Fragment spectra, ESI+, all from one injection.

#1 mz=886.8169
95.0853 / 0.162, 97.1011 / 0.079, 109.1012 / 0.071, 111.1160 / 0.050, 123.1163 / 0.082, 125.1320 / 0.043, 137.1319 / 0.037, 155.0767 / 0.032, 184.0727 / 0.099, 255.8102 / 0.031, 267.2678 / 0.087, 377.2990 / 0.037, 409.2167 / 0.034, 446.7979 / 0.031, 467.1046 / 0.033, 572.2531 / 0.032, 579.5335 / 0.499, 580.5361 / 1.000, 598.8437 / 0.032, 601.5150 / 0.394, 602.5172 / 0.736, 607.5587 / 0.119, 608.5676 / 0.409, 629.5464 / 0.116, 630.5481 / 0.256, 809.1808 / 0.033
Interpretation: Ion formula probably C57H108NO5+. tR 72.7 min.

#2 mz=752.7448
95.0854 / 0.099 "C7H11+", 97.1011 / 0.095 "C7H13+", 109.1010 / 0.085 "C8H13+", 111.1165 / 0.073 "C8H15+", 123.1165 / 0.073 "C9H15+", 257.2466 / 0.144 "C16H33O2+", 285.2781 / 0.199 "C18H37O2+", 297.2782 / 0.086 "C19H37O2+", 299.2923 / 0.078 "C19H39O2+", 311.2936 / 0.634 "C20H39O2+", 313.3090 / 0.252 "C20H41O2+", 325.3091 / 0.175 "C21H41O2+", 339.3246 / 1.000 "C22H43O2+", 341.3396 / 0.061 "C22H45O2+", 353.3400 / 0.334 "C23H45O2+", 367.3555 / 0.937 "C24H47O2+", 369.3720 / 0.154 "C24H49O2+", 381.3718 / 0.135 "C25H49O2+", 389.3037 / 0.060, 395.3873 / 0.455 "C26H51O2+", 397.4023 / 0.185 "C26H53O2+", 409.4035 / 0.179 "C27H53O2+", 423.4179 / 0.862 "C28H55O2+", 425.4321 / 0.090, 437.4336 / 0.227 "C29H57O2+", 451.4494 / 0.814 "C30H59O2+", 465.4649 / 0.150 "C31H61O2+", 479.4808 / 0.433 "C32H63O2+"
Interpretation: C48H98NO4+; most likely C48H94O4 as [M+NH4]+. No structure assigned. tR 72.7 min.

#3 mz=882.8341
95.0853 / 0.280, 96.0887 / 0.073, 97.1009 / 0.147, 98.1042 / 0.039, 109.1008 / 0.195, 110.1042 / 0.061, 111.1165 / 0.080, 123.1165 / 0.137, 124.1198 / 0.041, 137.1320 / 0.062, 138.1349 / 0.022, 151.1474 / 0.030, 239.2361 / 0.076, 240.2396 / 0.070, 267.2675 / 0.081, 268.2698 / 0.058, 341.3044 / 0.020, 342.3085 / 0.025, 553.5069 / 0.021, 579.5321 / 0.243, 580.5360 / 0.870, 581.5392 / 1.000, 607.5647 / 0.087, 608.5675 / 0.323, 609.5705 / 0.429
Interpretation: Ion formula probably C55H110NO6+. What was isolated is the M+2 isotope of that ion. tR 72.7 min.

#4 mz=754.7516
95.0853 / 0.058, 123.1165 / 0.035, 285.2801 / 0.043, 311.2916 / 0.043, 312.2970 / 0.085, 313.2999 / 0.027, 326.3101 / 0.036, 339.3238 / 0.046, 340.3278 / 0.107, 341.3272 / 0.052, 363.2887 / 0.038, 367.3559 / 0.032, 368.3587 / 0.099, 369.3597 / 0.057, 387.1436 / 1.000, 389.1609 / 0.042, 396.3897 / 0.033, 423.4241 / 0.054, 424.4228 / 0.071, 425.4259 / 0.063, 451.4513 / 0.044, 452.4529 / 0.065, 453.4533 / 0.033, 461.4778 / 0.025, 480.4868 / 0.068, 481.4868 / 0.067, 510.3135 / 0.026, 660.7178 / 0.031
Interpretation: Ion formula probably C48H98NO4+. What was isolated is the M+2 isotope of that ion. tR 72.8 min.

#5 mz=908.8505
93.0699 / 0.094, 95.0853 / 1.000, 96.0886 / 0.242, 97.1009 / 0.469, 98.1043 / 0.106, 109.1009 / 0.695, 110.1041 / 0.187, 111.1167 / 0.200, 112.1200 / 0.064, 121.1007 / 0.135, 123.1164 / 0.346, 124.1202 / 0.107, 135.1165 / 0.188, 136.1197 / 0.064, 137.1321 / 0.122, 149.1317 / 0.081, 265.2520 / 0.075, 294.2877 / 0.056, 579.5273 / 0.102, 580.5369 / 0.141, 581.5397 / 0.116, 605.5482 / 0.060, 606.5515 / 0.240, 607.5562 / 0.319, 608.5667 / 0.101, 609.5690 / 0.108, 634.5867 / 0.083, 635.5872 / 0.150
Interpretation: Ion formula probably C57H112NO6+. tR 72.8 min.

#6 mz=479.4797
95.0853 / 0.483 "C7H11+", 97.1009 / 0.367 "C7H13+", 101.0594 / 0.044 "C5H9O2+", 103.0752 / 0.091 "C5H11O2+", 109.1009 / 0.461 "C8H13+", 111.0796 / 0.052 "C7H11O+", 111.1166 / 0.232 "C8H15+", 117.0906 / 0.048 "C6H13O2+", 121.1003 / 0.097 "C9H13+", 123.1165 / 0.265 "C9H15+", 125.0963 / 0.069 "C8H13O+", 125.1320 / 0.098 "C9H17+", 135.1166 / 0.123 "C10H15+", 137.1316 / 0.133 "C10H17+", 139.1113 / 0.134 "C9H15O+", 149.1324 / 0.104 "C11H17+", 151.1479 / 0.087 "C11H19+", 153.1261 / 0.095 "C10H17O+", 163.1476 / 0.059 "C12H19+", 167.1426 / 0.080 "C11H19O+", 177.1632 / 0.075 "C13H21+", 181.1579 / 0.054 "C12H21O+", 193.1945 / 0.040 "C14H25+", 327.3248 / 0.052 "C21H43O2+", 341.2664 / 0.066, 405.4032 / 0.051, 425.4342 / 0.832 "C28H57O2+ (C4H6 lost)", 479.4807 / 1.000 "precursor"
Interpretation: Ion formula probably C32H63O2+. tR 72.9 min.

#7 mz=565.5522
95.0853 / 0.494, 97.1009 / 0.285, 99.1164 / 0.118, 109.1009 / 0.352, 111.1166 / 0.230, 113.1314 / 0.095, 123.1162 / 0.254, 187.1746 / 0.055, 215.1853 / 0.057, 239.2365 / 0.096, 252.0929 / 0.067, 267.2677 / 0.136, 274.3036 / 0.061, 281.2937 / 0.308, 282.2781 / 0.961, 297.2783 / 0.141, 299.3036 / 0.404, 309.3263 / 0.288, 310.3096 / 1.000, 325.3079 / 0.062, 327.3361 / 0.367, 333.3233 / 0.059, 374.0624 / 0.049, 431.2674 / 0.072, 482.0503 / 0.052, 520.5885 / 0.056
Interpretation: Ion formula probably C37H73O3+. A better scan would help confirm this. tR 73.4 min.

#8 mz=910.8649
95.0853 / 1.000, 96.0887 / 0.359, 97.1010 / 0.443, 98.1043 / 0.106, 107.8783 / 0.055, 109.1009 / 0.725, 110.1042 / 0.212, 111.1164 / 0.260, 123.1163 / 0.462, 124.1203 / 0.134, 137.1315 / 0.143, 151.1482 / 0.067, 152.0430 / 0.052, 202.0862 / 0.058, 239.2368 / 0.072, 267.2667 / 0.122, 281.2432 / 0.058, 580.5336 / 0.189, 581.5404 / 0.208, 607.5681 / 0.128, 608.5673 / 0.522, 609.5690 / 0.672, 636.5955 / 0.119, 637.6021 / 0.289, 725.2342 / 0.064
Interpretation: Ion formula probably C57H114NO6+. What was isolated is the M+2 isotope of that ion. tR 73.5 min.

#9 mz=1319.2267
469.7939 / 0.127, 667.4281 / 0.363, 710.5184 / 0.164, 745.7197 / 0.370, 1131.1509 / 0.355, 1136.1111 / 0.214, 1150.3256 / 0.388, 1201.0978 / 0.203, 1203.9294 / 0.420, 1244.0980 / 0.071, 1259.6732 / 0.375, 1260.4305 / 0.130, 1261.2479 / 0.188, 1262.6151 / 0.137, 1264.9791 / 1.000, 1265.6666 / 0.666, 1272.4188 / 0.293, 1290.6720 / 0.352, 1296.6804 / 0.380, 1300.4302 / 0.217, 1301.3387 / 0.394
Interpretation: Ion formula probably C90H160NO4+. Another ion of the same compound would help confirm this. tR 73.6 min.

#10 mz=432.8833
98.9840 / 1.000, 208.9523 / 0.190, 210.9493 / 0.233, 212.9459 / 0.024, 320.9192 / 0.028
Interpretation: Reads as inorganic or metal-containing ion. tR 74.5 min.

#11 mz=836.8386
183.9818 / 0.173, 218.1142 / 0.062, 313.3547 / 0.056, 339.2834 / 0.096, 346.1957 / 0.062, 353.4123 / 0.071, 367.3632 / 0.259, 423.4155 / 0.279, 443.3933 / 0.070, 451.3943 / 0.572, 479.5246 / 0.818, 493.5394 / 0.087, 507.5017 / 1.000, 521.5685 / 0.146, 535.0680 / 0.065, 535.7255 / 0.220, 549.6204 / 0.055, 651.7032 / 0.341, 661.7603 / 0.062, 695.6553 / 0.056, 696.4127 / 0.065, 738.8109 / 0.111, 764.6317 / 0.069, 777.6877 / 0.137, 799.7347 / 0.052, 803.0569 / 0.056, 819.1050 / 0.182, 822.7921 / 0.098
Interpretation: Ion formula probably C54H110NO4+. A better scan would help confirm this. tR 74.7 min.

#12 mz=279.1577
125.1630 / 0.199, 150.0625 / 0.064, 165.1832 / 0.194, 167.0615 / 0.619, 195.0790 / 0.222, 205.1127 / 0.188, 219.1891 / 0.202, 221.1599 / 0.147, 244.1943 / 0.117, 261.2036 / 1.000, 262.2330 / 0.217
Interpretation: The ion is C16H23O4+. A better scan would help confirm this. Some main peaks are unassigned, so the spectrum may be mixed. tR 74.8 min.

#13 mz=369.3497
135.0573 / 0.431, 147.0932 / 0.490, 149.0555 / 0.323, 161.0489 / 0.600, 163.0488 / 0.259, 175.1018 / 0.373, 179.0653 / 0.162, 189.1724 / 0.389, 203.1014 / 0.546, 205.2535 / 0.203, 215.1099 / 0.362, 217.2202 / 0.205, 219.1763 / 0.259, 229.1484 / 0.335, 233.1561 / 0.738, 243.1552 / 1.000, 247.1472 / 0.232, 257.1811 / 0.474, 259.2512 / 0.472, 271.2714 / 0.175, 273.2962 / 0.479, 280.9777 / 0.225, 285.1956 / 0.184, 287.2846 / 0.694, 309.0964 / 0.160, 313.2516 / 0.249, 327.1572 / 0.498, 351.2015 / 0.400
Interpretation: The ion is C27H45+. A better scan would help confirm this. Some main peaks are unassigned, so the spectrum may be mixed. tR 74.9 min.

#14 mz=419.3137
121.1015 / 0.085 "C9H13+", 123.1168 / 0.081 "C9H15+", 127.9182 / 0.051, 149.0230 / 1.000 "C8H5O3+", 210.9926 / 0.072, 361.9524 / 0.065
Interpretation: C26H43O4+; most likely C26H42O4 as [M+H]+. No structure assigned. Class: Benzene and substituted derivatives. tR 75.1 min.
Structure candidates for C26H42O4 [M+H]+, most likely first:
- Diisononyl phthalate, CC(C)CCCCCCOC(=O)c1ccccc1C(=O)OCCCCCCC(C)C: 0.24
- Octyl decyl phthalate, CCCCCCCCCCOC(=O)c1ccccc1C(=O)OCCCCCCCC: 0.06
- Dinonyl phthalate, CCCCCCCCCOC(=O)c1ccccc1C(=O)OCCCCCCCCC: 0.04
- Di(2-nonyl) phthalate, CCCCCCCC(C)OC(=O)c1ccccc1C(=O)OC(C)CCCCCCC: 0.03
- other: 0.63

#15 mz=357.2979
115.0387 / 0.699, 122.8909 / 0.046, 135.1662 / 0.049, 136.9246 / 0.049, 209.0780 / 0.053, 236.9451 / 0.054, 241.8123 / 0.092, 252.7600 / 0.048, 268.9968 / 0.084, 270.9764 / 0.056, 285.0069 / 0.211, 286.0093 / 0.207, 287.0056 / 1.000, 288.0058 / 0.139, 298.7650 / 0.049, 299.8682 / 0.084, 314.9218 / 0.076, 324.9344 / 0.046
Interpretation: C21H41O4+; most likely C21H40O4 as [M+H]+. No structure assigned. tR 75.2 min.

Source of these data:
Organism: Mus musculus
MS platform: LTQ Orbitrap Velos
Study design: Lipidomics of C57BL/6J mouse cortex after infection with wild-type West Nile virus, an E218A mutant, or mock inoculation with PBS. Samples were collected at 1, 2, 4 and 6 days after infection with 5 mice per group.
This injection: material: brain cortex; strain: C57BL/6J; extract: MPLEx chloroform/methanol, lipid phase; time: 6 days; method: LC-MS/MS lipidomics, positive mode, C18 150 mm; treatment: wild-type West Nile virus
Title: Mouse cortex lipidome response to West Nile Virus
